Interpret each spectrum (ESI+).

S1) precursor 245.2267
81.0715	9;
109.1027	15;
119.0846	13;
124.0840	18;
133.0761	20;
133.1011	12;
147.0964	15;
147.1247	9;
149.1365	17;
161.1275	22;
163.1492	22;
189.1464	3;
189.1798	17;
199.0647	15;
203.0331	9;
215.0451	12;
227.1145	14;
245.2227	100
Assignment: Small ions: 163.1492 C12H19+, 109.1027 C8H13+, 81.0715 C6H9+. It comes off at 375 s.

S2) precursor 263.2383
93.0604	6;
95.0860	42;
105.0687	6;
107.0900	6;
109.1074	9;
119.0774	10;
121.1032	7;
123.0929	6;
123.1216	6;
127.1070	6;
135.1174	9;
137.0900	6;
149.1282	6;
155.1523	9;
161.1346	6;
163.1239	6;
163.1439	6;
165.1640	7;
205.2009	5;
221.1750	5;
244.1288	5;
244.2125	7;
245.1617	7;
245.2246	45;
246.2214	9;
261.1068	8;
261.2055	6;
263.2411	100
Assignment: Candidate ion formulas, none certain: C18H31O+ (31% of fragment height). Under C18H31O+: peaks explained: 245.2246 C18H29+, 165.1640 C12H21+, 135.1174 C10H15+, 105.0687 C8H9+, 95.0860 C7H11+. It comes off at 376 s.

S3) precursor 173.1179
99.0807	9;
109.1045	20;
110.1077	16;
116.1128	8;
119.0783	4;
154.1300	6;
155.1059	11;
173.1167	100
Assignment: Best ion formula, uncertain: C9H17O3+. It comes off at 381 s.

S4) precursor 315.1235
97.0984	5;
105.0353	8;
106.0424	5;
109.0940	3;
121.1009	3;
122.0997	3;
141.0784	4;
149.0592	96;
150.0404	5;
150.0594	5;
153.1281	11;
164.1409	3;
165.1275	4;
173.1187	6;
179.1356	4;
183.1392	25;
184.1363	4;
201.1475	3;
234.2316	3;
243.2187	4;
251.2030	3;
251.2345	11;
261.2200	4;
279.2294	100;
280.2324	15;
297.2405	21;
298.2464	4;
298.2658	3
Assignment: Best ion formula, uncertain: C18H19O5+. Much of the strong signal is not assigned to this ion. It comes off at 384 s.

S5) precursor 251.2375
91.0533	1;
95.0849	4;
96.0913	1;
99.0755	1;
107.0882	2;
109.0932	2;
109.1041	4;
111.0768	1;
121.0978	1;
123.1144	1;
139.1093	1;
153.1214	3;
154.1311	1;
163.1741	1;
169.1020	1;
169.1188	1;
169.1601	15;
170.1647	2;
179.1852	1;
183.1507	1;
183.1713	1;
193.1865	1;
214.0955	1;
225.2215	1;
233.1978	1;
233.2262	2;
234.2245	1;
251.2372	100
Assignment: Best ion formula, uncertain: C17H31O+. It comes off at 384 s.
Peaks: 91.0533 C7H7+; 95.0849 C7H11+; 169.1601 C11H21O+ (loss of C6H10); 225.2215 C15H29O+ (loss of C2H2); 233.2262 C17H29+ (loss of H2O); 251.2372 C17H31O+ precursor
Possible structures for C17H30O [M+H]+ (probability): CCC(O)C1C2CCC3C2C(C)(C)CCCC31C (0.18); CCC12CCC3C(C)(C)CCCC3(C)C1CCO2 (0.04); CC1=CC2C(CC1)C(C)CCC2C(C)CCCO (0.03); not listed (0.75)

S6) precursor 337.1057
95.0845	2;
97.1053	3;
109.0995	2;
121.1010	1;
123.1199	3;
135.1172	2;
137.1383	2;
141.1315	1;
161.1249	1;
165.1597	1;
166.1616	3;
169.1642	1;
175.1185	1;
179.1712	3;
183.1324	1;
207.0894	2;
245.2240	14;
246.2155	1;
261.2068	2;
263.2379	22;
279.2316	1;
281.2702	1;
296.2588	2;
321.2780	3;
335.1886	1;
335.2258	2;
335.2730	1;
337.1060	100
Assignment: Best ion formula, uncertain: C18H18NaO5+. This ion alone may not settle the call. It comes off at 386 s.

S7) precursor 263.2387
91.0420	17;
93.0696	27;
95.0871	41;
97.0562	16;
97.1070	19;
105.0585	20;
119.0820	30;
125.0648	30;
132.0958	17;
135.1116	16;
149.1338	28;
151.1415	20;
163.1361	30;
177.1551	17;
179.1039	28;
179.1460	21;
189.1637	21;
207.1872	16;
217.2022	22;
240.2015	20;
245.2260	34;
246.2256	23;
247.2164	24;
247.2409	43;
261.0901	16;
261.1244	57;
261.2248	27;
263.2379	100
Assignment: Ion formula C18H31O+; adduct and structure open. A better scan would help confirm this. It comes off at 387 s.

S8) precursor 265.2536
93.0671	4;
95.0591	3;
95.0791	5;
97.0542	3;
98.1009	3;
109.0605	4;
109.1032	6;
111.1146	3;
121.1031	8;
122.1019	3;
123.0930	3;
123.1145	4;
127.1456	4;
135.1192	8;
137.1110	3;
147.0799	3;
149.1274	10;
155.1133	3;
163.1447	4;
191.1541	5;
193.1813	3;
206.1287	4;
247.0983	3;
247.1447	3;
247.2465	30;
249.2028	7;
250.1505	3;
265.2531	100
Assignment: Best ion formula, uncertain: C18H33O+. It comes off at 388 s.

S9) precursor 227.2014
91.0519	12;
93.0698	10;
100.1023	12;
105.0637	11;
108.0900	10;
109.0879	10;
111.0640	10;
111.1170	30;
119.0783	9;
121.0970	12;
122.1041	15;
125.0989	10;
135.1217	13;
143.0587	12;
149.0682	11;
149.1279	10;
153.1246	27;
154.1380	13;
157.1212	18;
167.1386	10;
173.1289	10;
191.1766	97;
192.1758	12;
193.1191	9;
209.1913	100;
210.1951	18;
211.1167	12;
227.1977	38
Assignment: C14H27O2+; most likely C14H26O2 as [M+H]+. No structure assigned. It comes off at 389 s.

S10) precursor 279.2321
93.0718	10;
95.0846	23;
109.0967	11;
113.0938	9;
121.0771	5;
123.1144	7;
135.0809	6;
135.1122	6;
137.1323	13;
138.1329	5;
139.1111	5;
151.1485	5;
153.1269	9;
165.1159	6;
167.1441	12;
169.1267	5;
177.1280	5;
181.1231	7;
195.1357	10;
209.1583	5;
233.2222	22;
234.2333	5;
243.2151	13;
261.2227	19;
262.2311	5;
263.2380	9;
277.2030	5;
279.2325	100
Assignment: Ion formula C18H31O2+; adduct and structure open. It comes off at 390 s.

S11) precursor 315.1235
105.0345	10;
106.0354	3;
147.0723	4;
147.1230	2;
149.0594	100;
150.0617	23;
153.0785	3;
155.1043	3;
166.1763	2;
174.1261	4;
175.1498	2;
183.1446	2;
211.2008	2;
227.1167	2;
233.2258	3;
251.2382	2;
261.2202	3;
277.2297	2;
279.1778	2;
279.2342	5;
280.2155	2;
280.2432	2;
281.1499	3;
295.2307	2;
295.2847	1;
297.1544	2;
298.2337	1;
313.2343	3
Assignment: Likely Diethylene glycol dibenzoate, O=C(OCCOCCOC(=O)c1ccccc1)c1ccccc1 (C18H18O5, [M+H]+). A better scan would help confirm this. It comes off at 390 s.
Peaks: 105.0345 C7H5O+ benzoyl; 149.0594 C9H9O2+ (*CCOC(=O)c1ccccc1)
Possible structures for C18H18O5 [M+H]+ (probability): Diethylene glycol dibenzoate, O=C(OCCOCCOC(=O)c1ccccc1)c1ccccc1 (0.86); not listed (0.14)

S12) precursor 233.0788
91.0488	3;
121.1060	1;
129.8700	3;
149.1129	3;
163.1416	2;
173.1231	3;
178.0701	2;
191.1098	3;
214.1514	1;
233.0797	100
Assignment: Best ion formula, uncertain: C11H14NaO4+. This ion alone may not settle the call. It comes off at 392 s.

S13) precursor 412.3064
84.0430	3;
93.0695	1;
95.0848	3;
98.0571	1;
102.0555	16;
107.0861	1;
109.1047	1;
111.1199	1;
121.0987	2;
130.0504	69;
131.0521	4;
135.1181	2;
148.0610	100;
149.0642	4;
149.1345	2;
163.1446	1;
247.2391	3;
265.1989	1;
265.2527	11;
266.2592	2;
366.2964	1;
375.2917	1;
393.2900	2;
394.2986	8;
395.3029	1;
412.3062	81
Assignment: Tentatively the lipid FA 18:1 amide of glutamic acid (C23H41NO5, [M+H]+). It comes off at 396 s.
Peaks: 102.0555 C4H8NO2+; 130.0504 C5H8NO3+; 148.0610 C5H10NO4+; 265.2527 C18H33O+; 394.2986 C23H40NO4+ (loss of H2O); 412.3062 C23H42NO5+ precursor

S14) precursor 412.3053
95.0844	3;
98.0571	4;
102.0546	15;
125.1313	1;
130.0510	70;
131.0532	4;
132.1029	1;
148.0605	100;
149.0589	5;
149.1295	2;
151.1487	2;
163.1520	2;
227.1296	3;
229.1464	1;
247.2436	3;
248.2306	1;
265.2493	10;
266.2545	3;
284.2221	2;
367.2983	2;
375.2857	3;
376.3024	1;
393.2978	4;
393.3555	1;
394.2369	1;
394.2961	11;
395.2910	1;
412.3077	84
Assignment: Tentatively the lipid FA 18:1 amide of glutamic acid (C23H41NO5, [M+H]+). It comes off at 398 s.
Peaks: 102.0546 C4H8NO2+; 130.0510 C5H8NO3+; 148.0605 C5H10NO4+; 149.0589 C9H9O2+; 394.2961 C23H40NO4+ (loss of H2O); 412.3077 C23H42NO5+ precursor

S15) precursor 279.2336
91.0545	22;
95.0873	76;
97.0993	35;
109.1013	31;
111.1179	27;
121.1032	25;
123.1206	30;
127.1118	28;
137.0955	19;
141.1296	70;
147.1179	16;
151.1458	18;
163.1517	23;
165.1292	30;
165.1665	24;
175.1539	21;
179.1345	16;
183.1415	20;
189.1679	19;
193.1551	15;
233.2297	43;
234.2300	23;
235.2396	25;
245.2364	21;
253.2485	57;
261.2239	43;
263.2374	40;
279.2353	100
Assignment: Best ion formula, uncertain: C18H31O2+. It comes off at 398 s.

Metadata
Organism or sample type: Homo sapiens
MS platform: maXis
Study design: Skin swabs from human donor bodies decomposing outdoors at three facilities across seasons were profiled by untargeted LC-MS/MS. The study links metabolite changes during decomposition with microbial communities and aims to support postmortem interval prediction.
Clinical group: deceased
Material: skin swab
Treatment: decomposition of donor body outdoors
Method: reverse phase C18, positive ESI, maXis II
Extract: 80% methanol
Study: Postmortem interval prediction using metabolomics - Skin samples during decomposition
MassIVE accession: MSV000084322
